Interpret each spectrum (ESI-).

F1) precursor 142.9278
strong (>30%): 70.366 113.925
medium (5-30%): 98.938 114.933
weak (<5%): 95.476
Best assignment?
Reads as inorganic or metal-containing ion. A better scan would help confirm this. RT 228 s. CE 21.5.

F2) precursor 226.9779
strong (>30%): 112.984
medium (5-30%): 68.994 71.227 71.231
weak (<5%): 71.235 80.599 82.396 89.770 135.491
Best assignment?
Reads as inorganic or metal-containing ion. A better scan would help confirm this. RT 229 s. CE 21.5.

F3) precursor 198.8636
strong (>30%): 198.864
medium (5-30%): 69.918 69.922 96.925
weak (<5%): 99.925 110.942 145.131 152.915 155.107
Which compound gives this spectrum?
Reads as inorganic or metal-containing ion. RT 233 s. CE 21.5.

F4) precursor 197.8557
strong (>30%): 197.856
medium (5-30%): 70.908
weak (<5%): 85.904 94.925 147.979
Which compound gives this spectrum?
Reads as inorganic or metal-containing ion. RT 236 s. CE 21.5.

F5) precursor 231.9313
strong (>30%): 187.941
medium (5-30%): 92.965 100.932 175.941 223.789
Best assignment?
Reads as inorganic or metal-containing ion. RT 227 s. CE 21.5.

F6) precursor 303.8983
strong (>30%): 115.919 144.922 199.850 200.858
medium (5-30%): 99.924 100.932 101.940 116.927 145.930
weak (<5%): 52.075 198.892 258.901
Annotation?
Reads as inorganic or metal-containing ion. RT 236 s. CE 21.5.

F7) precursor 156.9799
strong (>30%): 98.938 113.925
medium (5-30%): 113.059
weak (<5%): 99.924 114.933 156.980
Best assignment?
Reads as inorganic or metal-containing ion. RT 224 s. CE 21.5.

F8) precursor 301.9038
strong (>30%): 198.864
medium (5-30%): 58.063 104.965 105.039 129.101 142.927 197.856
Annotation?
Reads as inorganic or metal-containing ion. A better scan would help confirm this. RT 232 s. CE 21.5.

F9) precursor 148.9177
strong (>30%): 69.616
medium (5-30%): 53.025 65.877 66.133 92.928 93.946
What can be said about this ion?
Reads as inorganic or metal-containing ion. A better scan would help confirm this. RT 225 s. CE 21.5.

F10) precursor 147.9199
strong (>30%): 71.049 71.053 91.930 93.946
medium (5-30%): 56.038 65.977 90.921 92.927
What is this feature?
Reads as inorganic or metal-containing ion. RT 234 s. CE 21.5.

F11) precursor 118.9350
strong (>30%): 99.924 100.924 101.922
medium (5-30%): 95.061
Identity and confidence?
Reads as inorganic or metal-containing ion. A better scan would help confirm this. The spectrum may be mixed. RT 232 s. CE 21.5.

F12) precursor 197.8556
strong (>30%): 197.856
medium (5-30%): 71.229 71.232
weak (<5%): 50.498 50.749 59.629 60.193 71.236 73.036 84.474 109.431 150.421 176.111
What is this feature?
Reads as inorganic or metal-containing ion. A better scan would help confirm this. RT 225 s. CE 21.5.

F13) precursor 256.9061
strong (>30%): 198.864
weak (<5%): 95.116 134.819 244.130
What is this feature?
Reads as inorganic or metal-containing ion. RT 232 s. CE 21.5.

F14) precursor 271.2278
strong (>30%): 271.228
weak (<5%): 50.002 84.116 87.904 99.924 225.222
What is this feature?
The ion is C16H31O3-. RT 229 s. CE 21.5.

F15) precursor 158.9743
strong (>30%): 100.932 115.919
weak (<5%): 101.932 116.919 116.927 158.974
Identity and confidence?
Reads as inorganic or metal-containing ion. RT 226 s. CE 21.5.

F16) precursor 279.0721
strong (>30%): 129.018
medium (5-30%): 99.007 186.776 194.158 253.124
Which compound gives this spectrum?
Ion formula probably C10H15O9-. A better scan would help confirm this. RT 233 s. CE 21.5.

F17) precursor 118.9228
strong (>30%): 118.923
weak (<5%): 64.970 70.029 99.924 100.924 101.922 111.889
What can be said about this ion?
Reads as inorganic or metal-containing ion. RT 225 s. CE 21.5.

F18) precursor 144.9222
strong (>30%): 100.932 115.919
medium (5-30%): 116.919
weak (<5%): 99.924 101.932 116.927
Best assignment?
Reads as inorganic or metal-containing ion. RT 232 s. CE 21.5.

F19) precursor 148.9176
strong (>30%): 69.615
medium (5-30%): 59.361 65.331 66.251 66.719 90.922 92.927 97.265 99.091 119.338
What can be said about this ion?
Reads as inorganic or metal-containing ion. A better scan would help confirm this. RT 236 s. CE 21.5.

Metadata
Source: Solanum lycopersicum
Acquired on: Thermo Q Exactive Plus Orbitrap
Preparation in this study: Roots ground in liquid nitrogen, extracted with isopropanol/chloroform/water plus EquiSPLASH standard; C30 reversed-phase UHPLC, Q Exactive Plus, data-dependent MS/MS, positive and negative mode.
Strain: Moneymaker
Treatment: hypoxia (48 h waterlogging)
Method: C30 reversed phase, negative mode
Extract: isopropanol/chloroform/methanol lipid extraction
Material: roots
Data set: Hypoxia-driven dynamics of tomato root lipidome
